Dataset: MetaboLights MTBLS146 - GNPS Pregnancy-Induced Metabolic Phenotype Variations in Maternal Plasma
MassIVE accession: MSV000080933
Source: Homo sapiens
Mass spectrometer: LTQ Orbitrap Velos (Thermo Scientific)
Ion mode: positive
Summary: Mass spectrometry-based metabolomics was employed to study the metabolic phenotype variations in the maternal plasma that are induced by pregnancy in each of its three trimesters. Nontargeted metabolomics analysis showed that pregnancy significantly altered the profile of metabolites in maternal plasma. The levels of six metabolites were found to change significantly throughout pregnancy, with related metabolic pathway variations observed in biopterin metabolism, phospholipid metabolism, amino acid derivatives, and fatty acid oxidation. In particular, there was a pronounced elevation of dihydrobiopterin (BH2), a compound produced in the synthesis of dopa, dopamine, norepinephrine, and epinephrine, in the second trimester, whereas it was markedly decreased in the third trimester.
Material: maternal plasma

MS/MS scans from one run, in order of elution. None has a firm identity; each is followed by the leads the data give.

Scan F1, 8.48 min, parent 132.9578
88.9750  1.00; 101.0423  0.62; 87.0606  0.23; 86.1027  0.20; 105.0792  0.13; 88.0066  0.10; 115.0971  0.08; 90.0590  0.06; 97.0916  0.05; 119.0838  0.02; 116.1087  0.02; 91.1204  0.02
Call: Likely inorganic or metal-containing ion. This scan alone may not settle the call.

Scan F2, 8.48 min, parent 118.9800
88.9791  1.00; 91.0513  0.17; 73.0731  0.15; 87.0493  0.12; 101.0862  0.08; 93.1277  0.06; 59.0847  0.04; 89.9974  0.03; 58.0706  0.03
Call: Likely inorganic or metal-containing ion. This scan alone may not settle the call.

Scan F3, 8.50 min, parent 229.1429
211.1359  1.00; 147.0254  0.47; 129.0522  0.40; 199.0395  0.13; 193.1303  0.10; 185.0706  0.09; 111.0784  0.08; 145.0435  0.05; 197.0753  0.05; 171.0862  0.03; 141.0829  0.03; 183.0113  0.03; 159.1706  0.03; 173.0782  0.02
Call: Best ion formula, uncertain: C12H21O4+. This scan alone may not settle the call. Much of the strong signal is not assigned to this ion.

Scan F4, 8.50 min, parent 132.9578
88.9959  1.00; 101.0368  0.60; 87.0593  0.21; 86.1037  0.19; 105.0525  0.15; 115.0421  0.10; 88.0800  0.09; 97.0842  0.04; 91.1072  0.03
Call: Likely inorganic or metal-containing ion. This scan alone may not settle the call.

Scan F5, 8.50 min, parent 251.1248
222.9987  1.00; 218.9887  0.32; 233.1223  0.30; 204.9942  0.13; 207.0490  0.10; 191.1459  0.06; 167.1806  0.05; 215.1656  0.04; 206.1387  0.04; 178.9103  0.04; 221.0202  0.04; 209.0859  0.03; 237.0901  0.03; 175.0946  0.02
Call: Best ion formula, uncertain: C12H20NaO4+. This ion alone may not settle the call. Much of the strong signal is not assigned to this ion.

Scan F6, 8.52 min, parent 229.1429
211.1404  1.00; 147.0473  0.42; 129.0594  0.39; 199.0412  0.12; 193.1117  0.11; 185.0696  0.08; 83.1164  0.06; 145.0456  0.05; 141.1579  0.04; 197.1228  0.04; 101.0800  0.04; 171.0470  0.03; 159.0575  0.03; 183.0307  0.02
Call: The ion is C12H21O4+. This scan alone may not settle the call. Much of the strong signal is not assigned to this ion.

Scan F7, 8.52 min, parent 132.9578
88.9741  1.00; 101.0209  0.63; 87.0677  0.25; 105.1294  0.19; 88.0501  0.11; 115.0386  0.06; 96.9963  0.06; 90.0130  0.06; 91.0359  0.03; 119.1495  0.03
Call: Likely inorganic or metal-containing ion. This scan alone may not settle the call.

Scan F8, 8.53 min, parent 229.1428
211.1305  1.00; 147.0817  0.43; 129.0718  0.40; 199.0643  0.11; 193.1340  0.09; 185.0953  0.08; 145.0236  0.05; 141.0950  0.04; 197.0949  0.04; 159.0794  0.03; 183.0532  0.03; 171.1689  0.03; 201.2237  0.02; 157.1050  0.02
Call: Best ion formula, uncertain: C12H21O4+. This scan alone may not settle the call.
